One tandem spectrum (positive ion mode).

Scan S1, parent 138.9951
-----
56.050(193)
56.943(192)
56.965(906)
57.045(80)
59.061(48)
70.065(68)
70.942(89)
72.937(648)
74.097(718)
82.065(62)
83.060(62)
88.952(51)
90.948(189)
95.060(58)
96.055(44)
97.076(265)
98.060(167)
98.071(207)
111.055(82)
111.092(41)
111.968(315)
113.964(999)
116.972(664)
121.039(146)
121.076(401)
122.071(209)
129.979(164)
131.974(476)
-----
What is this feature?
Likely inorganic or metal-containing ion. This scan alone may not settle the call. It comes off at 8.3 min.

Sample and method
Acquired on: Q Exactive
Study design: NIST SRM-1950 human plasma reference material was extracted with 80% ethanol and run on five different C18 UHPLC columns with a Q-Exactive. The design compares column chemistry and particle size across a serial dilution series.
Run details: run type: blank; method: Kinetex 2.6 um C18
Project: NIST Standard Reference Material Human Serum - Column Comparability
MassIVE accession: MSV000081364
